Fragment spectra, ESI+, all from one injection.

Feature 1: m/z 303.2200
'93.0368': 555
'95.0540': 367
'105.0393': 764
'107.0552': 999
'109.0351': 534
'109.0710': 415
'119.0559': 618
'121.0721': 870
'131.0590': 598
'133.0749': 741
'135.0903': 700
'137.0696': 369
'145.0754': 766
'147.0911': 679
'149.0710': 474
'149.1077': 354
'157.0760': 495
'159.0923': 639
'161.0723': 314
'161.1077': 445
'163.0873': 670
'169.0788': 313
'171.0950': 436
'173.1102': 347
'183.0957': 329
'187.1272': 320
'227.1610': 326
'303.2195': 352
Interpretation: Fragments with one fitting formula: 161.1077 C10H13N2+, 149.1077 C9H13N2+. It comes off at 2.0 min.

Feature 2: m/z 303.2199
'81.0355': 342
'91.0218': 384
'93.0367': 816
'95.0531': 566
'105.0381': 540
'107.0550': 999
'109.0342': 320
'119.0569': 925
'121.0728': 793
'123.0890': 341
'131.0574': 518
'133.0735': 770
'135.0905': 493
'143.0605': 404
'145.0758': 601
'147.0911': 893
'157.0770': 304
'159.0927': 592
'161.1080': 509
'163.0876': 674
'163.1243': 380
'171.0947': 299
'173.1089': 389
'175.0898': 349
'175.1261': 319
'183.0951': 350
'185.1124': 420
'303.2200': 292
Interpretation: Fragments with one fitting formula: 143.0605 C9H7N2+. It comes off at 1.3 min.

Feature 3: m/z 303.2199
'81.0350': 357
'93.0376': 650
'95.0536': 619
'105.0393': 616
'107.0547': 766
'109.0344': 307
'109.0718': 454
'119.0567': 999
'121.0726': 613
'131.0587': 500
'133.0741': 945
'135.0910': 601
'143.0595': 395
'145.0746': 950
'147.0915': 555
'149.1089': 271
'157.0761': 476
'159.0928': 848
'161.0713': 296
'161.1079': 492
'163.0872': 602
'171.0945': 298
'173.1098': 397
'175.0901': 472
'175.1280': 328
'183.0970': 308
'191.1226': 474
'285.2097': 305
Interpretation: Losses from the precursor: H2O to 285.2097. Fragments with one fitting formula: 157.0761 C10H9N2+. It comes off at 0.6 min.

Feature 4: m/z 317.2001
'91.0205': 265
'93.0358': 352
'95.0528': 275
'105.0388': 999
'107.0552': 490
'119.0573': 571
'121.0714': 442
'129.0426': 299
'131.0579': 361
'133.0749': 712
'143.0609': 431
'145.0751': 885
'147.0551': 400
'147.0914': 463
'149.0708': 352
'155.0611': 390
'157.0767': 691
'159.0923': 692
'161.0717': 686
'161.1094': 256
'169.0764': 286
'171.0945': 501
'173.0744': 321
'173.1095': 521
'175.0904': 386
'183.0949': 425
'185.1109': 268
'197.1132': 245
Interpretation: Fragments with one fitting formula: 169.0764 C11H9N2+, 147.0914 C9H11N2+, 143.0609 C9H7N2+. It comes off at 1.1 min.

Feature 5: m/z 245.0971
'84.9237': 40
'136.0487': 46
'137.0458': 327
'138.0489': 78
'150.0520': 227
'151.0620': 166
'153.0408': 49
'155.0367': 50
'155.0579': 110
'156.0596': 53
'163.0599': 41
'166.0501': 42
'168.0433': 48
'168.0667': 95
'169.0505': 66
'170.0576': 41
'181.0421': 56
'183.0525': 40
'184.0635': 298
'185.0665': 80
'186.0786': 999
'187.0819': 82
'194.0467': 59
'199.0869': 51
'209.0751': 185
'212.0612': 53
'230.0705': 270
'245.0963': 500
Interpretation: Losses from the precursor: 2 H2O to 209.0751. It comes off at 0.4 min.

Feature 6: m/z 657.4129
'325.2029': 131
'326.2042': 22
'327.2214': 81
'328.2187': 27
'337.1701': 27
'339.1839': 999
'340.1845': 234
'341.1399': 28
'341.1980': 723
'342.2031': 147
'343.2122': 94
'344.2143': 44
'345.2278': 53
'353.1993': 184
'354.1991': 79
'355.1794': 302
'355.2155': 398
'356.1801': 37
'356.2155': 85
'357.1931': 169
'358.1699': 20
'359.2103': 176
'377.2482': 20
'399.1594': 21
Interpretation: Candidate ion formulas, none certain: C37H57N2O8+ (94% of fragment height). It comes off at 1.6 min.

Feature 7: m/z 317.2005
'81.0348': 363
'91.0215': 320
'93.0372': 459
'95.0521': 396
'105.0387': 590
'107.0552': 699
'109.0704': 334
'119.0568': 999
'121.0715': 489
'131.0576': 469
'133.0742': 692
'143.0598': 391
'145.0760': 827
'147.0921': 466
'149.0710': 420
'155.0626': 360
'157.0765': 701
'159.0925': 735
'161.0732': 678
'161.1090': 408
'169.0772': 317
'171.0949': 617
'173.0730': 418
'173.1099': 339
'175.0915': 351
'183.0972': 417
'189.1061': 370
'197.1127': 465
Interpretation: Fragments with one fitting formula: 157.0765 C10H9N2+, 147.0921 C9H11N2+, 145.0760 C9H9N2+. It comes off at 1.7 min.

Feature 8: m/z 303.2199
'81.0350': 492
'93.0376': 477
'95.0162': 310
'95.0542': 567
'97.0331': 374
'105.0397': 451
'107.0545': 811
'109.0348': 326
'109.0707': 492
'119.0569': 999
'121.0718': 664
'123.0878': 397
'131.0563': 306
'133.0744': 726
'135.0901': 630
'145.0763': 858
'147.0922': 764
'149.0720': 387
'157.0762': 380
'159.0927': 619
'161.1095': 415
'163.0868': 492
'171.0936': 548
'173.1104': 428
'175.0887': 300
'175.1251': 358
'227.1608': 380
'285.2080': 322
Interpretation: Losses from the precursor: H2O to 285.2080. Fragments with one fitting formula: 157.0762 C10H9N2+, 147.0922 C9H11N2+, 145.0763 C9H9N2+. It comes off at 0.1 min.

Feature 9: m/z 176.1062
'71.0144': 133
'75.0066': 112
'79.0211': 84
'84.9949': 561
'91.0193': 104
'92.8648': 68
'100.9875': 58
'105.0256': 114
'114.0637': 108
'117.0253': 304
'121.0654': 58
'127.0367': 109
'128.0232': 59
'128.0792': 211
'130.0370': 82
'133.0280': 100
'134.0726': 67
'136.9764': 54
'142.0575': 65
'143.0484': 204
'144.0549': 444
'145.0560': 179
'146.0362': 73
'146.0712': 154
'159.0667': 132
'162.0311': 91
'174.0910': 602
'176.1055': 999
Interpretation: Fragments with one fitting formula: 146.0712 C8H8N3+. It comes off at 0.3 min.

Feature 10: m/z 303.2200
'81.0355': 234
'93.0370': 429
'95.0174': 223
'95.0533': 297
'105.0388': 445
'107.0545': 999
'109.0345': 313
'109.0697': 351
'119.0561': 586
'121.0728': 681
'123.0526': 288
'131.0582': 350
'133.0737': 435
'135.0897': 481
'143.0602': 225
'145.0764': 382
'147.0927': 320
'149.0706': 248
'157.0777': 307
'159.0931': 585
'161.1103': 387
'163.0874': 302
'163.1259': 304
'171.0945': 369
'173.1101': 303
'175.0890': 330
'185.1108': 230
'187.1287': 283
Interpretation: Fragments with one fitting formula: 145.0764 C9H9N2+. It comes off at 1.3 min.

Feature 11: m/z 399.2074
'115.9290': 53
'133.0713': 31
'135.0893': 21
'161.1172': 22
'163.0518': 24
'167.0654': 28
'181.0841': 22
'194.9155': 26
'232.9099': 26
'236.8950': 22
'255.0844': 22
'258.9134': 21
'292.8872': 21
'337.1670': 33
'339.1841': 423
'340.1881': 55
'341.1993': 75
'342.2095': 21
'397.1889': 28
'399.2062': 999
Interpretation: Candidate ion formulas, none certain: C22H33NaO3P+ (45% of fragment height). Fragments with one fitting formula: 161.1172 C8H17O3+. It comes off at 1.5 min.

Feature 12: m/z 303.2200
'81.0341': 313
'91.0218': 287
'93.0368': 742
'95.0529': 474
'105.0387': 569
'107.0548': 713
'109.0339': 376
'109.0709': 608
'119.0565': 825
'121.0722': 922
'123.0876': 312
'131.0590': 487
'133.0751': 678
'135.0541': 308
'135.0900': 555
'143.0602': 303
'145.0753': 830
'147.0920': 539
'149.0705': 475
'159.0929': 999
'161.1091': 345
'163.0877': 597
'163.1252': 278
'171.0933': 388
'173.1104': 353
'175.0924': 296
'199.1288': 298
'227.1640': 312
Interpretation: Fragments with one fitting formula: 147.0920 C9H11N2+, 81.0341 C5H5O+. It comes off at 1.9 min.

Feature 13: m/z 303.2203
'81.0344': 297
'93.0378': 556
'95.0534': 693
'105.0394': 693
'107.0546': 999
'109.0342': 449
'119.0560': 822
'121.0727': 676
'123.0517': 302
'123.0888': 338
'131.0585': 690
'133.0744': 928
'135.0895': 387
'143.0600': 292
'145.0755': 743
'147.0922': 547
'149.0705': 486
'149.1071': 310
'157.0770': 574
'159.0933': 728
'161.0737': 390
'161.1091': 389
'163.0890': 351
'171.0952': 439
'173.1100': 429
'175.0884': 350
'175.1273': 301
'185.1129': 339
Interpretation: Fragments with one fitting formula: 147.0922 C9H11N2+. It comes off at 1.3 min.

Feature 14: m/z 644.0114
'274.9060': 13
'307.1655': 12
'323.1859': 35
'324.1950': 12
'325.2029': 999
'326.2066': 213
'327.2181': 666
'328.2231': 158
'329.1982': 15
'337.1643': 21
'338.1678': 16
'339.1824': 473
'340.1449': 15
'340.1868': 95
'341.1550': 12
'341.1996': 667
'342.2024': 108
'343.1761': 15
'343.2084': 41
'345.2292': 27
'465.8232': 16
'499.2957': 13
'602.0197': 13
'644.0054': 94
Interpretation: Likely inorganic or metal-containing ion. This scan alone may not settle the call. It comes off at 0.1 min.

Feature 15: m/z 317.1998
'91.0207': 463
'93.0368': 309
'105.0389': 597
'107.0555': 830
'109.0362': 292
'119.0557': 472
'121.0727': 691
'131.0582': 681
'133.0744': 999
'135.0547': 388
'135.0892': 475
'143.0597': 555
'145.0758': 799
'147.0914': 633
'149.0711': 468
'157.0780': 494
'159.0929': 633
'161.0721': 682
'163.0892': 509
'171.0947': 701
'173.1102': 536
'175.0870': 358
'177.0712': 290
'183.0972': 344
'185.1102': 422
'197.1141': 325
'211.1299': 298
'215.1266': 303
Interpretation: Fragments with one fitting formula: 147.0914 C9H11N2+, 145.0758 C9H9N2+. It comes off at 1.2 min.

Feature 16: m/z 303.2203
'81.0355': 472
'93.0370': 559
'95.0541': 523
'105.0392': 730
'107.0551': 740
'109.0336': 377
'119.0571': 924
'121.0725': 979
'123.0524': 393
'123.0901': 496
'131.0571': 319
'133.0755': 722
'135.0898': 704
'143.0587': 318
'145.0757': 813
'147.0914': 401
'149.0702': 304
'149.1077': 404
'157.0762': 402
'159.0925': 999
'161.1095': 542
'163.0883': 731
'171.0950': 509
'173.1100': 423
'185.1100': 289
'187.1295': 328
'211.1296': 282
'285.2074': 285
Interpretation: Fragments with one fitting formula: 149.1077 C9H13N2+. It comes off at 0.1 min.

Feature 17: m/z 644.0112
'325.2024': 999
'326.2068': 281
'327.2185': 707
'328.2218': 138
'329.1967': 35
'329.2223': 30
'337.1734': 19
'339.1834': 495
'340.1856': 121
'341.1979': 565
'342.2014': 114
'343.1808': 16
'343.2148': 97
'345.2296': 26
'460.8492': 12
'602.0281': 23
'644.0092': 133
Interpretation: Likely inorganic or metal-containing ion. This scan alone may not settle the call. It comes off at 0.1 min.

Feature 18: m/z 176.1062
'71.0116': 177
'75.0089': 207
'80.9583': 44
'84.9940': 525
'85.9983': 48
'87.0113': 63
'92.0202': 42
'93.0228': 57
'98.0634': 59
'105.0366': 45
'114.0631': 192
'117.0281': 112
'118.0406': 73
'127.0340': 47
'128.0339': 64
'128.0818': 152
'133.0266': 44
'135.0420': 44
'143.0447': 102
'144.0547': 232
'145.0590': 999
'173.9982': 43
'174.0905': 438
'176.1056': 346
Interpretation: Unknown. It comes off at 0.3 min.

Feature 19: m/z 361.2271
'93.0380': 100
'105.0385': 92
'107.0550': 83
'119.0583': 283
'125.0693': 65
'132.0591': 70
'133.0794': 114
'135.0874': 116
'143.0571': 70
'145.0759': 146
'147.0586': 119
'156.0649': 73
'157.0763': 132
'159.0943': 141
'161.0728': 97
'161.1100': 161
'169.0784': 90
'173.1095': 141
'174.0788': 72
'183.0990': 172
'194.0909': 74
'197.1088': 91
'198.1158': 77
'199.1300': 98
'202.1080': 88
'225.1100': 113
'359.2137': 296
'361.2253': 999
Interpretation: Fragments with one fitting formula: 157.0763 C10H9N2+, 145.0759 C9H9N2+. It comes off at 0.9 min.

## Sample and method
Source: Sarcophyton glaucum
Instrument: maXis
Sample metadata: latitude and longitude as deposited: 7.27 N, 134.53 E; extract: dichloromethane-methanol (1:1); method: C18 reverse phase, ESI positive, maXis; strain: S. glaucum clade F; setting: Short Drop-Off; material: soft coral crude extract
Dataset: Sarcophyton coral samples from Palau
